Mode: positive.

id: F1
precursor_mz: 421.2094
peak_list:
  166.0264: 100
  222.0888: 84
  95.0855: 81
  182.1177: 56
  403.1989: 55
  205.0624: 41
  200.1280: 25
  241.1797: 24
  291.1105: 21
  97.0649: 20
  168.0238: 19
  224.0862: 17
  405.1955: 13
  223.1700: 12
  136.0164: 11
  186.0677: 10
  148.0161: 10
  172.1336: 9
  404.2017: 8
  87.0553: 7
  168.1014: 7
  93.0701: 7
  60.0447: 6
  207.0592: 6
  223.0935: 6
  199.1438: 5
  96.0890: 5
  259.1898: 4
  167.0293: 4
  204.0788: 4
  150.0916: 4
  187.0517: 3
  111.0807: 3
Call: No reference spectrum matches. Ranked ion formulas (unconfirmed): C25H29N2O4+ (89% of fragment height); C20H29N4O6+ (96% of fragment height). Mass differences fit H2O to 403.1989. Low-mass fragments fit 95.0855 C7H11+, 93.0701 C7H9+, 87.0553 C3H7N2O+, 60.0447 C2H6NO+. RT = 443 s

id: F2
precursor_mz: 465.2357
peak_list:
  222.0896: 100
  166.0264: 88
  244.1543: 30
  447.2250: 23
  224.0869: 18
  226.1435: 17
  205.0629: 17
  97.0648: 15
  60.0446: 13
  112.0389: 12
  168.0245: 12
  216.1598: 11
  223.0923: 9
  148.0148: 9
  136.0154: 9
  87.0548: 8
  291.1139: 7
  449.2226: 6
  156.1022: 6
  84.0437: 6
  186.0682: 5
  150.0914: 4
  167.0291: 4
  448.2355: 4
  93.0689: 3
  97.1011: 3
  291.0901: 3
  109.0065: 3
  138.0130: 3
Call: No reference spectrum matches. Formula: undetermined. Mass differences fit H2O to 447.2250. Low-mass fragments fit 87.0548 C3H7N2O+, 60.0446 C2H6NO+. RT = 449 s

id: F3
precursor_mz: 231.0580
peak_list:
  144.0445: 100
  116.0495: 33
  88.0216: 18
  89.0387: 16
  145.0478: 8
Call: [M+H]+ of C12H10N2OS; best candidate, uncertain: 3-(4,5-dihydro-1,3-thiazole-2-carbonyl)-1H-indole, O=C(C1=NCCS1)c1c[nH]c2ccccc12. Class: Indoles and derivatives. Estimated probability 0.55. RT = 447 s.
Chance of each structure for C12H10N2OS [M+H]+: 3-(4,5-dihydro-1,3-thiazole-2-carbonyl)-1H-indole, O=C(C1=NCCS1)c1c[nH]c2ccccc12, p=0.55 | something else, p=0.45
Annotated peaks: 144.0445 C9H6NO+ (loss of C3H5NS) | 116.0495 C8H6N+ | 89.0387 C7H5+ | 88.0216 C3H6NS+

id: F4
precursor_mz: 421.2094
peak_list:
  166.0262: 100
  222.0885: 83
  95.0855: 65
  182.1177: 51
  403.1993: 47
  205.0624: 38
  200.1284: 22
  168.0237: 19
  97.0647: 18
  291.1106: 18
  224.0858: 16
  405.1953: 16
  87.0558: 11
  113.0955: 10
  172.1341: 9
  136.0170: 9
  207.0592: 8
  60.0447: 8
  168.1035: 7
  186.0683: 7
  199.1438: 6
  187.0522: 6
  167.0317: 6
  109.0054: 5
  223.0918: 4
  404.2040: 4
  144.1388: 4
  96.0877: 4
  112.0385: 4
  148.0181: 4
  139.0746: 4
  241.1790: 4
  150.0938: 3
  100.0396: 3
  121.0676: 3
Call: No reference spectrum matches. Ranked ion formulas (unconfirmed): C17H33N4O6S+ (97% of fragment height). Mass differences fit H2O to 403.1993. Low-mass fragments fit 95.0855 C7H11+, 87.0558 C3H7N2O+, 60.0447 C2H6NO+. RT = 441 s

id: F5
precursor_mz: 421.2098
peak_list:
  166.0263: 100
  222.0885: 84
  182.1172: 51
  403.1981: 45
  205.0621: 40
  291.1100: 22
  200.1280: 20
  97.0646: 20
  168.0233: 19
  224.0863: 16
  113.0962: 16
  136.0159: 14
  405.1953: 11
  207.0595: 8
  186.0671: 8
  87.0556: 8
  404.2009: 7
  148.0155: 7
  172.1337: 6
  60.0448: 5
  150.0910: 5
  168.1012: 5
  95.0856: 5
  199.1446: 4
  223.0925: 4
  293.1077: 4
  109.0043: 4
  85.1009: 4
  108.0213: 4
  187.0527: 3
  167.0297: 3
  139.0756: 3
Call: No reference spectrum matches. Formula: undetermined. Mass differences fit H2O to 403.1981. Low-mass fragments fit 87.0556 C3H7N2O+, 60.0448 C2H6NO+. RT = 448 s

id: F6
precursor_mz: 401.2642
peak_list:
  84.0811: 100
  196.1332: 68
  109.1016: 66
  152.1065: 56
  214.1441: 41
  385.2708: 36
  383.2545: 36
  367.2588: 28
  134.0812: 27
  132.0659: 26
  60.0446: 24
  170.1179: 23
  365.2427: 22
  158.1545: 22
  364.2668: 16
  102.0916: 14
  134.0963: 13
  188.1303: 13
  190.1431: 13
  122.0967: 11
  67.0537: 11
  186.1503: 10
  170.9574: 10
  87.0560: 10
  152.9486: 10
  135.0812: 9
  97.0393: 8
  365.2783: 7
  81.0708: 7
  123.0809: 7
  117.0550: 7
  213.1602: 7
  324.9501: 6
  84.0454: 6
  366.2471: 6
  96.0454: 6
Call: Tentatively CC(C)CCCCC(=O)NC(CO)C(=O)NC(CC(C)C)C(=O)C1(CO)CO1 or a related isomer (C20H36N2O6, [M+H]+). Estimated probability 0.52. RT = 447 s.
Chance of each structure for C20H36N2O6 [M+H]+: CC(C)CCCCC(=O)NC(CO)C(=O)NC(CC(C)C)C(=O)C1(CO)CO1, p=0.52 | something else, p=0.48
Annotated peaks: 383.2545 C20H35N2O5+ (loss of H2O) | 365.2427 C20H33N2O4+ (loss of 2 H2O) | 214.1441 C11H20NO3+ | 213.1602 C11H21N2O2+ | 196.1332 C11H18NO2+ | 190.1431 C9H20NO3+ | 186.1503 C10H20NO2+ | 170.1179 C9H16NO2+ | 158.1545 C9H20NO+ | 152.1065 C9H14NO+ | 135.0812 C9H11O+ | 134.0963 C9H12N+ | 134.0812 C5H12NO3+ | 132.0659 C5H10NO3+ | 123.0809 C8H11O+ | 122.0967 C8H12N+ | 117.0550 C5H9O3+ | 109.1016 C8H13+ | 102.0916 C5H12NO+ | 97.0393 C4H5N2O+ | 96.0454 C5H6NO+ | 87.0560 C3H7N2O+ | 84.0811 C5H10N+ | 84.0454 C4H6NO+ | 81.0708 C6H9+ | 67.0537 C5H7+ | 60.0446 C2H6NO+

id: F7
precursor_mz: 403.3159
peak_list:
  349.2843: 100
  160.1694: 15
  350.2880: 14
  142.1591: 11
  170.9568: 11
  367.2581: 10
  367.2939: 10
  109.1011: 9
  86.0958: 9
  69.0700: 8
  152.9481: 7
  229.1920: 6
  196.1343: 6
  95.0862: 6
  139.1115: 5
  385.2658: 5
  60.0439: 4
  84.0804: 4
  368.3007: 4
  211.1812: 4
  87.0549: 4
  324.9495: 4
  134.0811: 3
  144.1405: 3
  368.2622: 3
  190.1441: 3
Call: C21H43N2O5+; most likely C21H42N2O5 as [M+H]+. No structure assigned. Estimated probability 0.79. RT = 445 s.
Annotated peaks: 367.2939 C21H39N2O3+ (loss of 2 H2O) | 349.2843 C21H37N2O2+ (loss of 3 H2O) | 229.1920 C12H25N2O2+ | 196.1343 C11H18NO2+ | 160.1694 C9H22NO+ | 142.1591 C9H20N+ | 139.1115 C9H15O+ | 109.1011 C8H13+ | 95.0862 C7H11+ | 86.0958 C5H12N+ | 84.0804 C5H10N+ | 69.0700 C5H9+ | 60.0439 C2H6NO+

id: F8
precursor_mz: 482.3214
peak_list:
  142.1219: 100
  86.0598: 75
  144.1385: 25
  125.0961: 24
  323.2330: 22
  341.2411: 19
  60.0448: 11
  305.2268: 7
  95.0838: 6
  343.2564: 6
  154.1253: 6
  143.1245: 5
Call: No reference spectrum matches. Ranked ion formulas (unconfirmed): C25H44N3O6+ (91% of fragment height). Low-mass fragments fit 86.0598 C4H8NO+, 60.0448 C2H6NO+. RT = 437 s

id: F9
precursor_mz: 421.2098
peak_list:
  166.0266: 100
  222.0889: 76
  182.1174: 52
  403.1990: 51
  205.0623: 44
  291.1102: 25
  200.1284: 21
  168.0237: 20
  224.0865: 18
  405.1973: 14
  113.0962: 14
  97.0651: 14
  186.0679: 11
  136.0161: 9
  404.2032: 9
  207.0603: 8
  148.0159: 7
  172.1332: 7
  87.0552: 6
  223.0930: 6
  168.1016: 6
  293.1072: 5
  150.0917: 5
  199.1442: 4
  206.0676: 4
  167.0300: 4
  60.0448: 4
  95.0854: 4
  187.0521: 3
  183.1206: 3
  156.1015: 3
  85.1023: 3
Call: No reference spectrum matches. Formula: undetermined. Mass differences fit H2O to 403.1990. Low-mass fragments fit 87.0552 C3H7N2O+. RT = 449 s

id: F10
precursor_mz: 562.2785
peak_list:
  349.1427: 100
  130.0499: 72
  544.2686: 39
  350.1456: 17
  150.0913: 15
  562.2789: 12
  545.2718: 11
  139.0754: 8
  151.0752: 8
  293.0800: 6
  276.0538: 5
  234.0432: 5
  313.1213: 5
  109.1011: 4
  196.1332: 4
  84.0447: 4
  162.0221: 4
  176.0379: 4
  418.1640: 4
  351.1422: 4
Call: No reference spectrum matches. Ranked ion formulas (unconfirmed): C26H45NO10P+ (100% of fragment height). Mass differences fit H2O to 544.2686. Low-mass fragments fit 130.0499 C5H8NO3+. RT = 442 s

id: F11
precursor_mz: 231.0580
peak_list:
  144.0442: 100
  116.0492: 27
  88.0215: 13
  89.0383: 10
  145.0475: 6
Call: [M+H]+ of C12H10N2OS; best candidate, uncertain: 3-(4,5-dihydro-1,3-thiazole-2-carbonyl)-1H-indole, O=C(C1=NCCS1)c1c[nH]c2ccccc12. Estimated probability 0.56. RT = 446 s.
Chance of each structure for C12H10N2OS [M+H]+: 3-(4,5-dihydro-1,3-thiazole-2-carbonyl)-1H-indole, O=C(C1=NCCS1)c1c[nH]c2ccccc12, p=0.56 | something else, p=0.44
Annotated peaks: 144.0442 C9H6NO+ (loss of C3H5NS) | 116.0492 C8H6N+ | 89.0383 C7H5+ | 88.0215 C3H6NS+

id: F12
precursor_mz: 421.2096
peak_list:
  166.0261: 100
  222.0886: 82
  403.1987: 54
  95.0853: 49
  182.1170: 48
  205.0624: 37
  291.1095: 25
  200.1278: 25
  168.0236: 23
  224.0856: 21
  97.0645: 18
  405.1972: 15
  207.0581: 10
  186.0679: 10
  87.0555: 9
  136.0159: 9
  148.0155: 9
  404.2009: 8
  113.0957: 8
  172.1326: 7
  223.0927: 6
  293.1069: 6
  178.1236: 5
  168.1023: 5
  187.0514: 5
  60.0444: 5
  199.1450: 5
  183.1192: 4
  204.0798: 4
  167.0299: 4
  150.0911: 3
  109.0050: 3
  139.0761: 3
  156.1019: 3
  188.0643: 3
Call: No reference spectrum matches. Formula: undetermined. Mass differences fit H2O to 403.1987. Low-mass fragments fit 87.0555 C3H7N2O+. RT = 440 s

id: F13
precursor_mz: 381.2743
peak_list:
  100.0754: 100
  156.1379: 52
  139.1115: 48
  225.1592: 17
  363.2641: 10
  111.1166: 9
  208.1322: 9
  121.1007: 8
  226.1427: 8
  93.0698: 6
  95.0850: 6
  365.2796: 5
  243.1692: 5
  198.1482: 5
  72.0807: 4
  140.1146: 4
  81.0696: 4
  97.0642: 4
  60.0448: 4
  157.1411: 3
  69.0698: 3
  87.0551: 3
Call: Best ion formula, uncertain: C21H37N2O4+. Estimated probability 0.65. RT = 438 s.
Annotated peaks: 363.2641 C21H35N2O3+ (loss of H2O) | 243.1692 C12H23N2O3+ | 226.1427 C12H20NO3+ | 225.1592 C12H21N2O2+ | 208.1322 C12H18NO2+ | 198.1482 C11H20NO2+ | 156.1379 C9H18NO+ | 139.1115 C9H15O+ | 121.1007 C9H13+ | 111.1166 C8H15+ | 100.0754 C5H10NO+ | 95.0850 C7H11+ | 93.0698 C7H9+ | 81.0696 C6H9+ | 72.0807 C4H10N+

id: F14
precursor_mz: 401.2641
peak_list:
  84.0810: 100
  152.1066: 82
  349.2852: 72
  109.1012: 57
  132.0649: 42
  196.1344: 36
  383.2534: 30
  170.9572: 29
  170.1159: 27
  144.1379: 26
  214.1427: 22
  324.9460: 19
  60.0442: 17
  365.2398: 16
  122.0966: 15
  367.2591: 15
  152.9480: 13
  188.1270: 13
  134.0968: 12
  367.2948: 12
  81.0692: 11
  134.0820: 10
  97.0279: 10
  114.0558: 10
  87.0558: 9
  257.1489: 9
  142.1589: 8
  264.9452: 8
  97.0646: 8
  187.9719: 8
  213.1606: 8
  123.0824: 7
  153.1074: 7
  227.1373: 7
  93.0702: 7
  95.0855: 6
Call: C20H37N2O6+; most likely C20H36N2O6 as [M+H]+. No structure assigned. A better scan would help confirm this. Estimated probability 0.90. RT = 445 s.
Chance of each structure for C20H36N2O6 [M+H]+: C=C(C)CC(NC(=O)C(CO)NC(=O)CCCCC(C)C)C(O)C1(CO)CO1 (in silico), p=0.17 | something else, p=0.83
Annotated peaks: 383.2534 C20H35N2O5+ (loss of H2O) | 365.2398 C20H33N2O4+ (loss of 2 H2O) | 257.1489 C12H21N2O4+ | 227.1373 C11H19N2O3+ | 214.1427 C11H20NO3+ | 213.1606 C11H21N2O2+ | 196.1344 C11H18NO2+ | 188.1270 C9H18NO3+ | 170.1159 C9H16NO2+ | 152.1066 C9H14NO+ | 144.1379 C8H18NO+ | 142.1589 C9H20N+ | 134.0968 C9H12N+ | 134.0820 C5H12NO3+ | 132.0649 C5H10NO3+ | 122.0966 C8H12N+ | 114.0558 C5H8NO2+ | 109.1012 C8H13+ | 97.0646 C6H9O+ | 97.0279 C5H5O2+ | 95.0855 C7H11+ | 93.0702 C7H9+ | 87.0558 C3H7N2O+ | 84.0810 C5H10N+ | 81.0692 C6H9+ | 60.0442 C2H6NO+

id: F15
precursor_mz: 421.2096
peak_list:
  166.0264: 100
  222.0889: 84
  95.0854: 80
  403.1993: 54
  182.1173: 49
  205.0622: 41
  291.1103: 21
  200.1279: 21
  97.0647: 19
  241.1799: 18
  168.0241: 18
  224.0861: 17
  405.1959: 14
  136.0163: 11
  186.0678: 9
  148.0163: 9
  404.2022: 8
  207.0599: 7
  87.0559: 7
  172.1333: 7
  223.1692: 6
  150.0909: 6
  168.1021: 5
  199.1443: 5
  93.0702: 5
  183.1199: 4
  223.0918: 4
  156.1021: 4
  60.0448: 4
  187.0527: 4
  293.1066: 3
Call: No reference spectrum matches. Formula: undetermined. Mass differences fit H2O to 403.1993. Low-mass fragments fit 95.0854 C7H11+, 87.0559 C3H7N2O+. RT = 443 s

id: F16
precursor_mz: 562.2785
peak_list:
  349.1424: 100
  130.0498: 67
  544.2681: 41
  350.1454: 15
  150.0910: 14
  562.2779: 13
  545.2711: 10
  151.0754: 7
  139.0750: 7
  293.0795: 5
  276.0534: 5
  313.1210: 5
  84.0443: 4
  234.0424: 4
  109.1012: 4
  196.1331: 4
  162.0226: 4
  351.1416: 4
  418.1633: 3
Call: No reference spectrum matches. Ranked ion formulas (unconfirmed): C26H45NO10P+ (100% of fragment height). Mass differences fit H2O to 544.2681. Low-mass fragments fit 130.0498 C5H8NO3+. RT = 444 s

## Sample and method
Source: Streptomyces coelicolor
Instrument: ESI-qQTOF Impact II
This injection: extract: ethyl acetate crude extract; strain: M1146-epn/tmc; medium: A1 medium; genotype: heterologous expression of epn/tmc cluster; method: positive mode LC-MS/MS
Title: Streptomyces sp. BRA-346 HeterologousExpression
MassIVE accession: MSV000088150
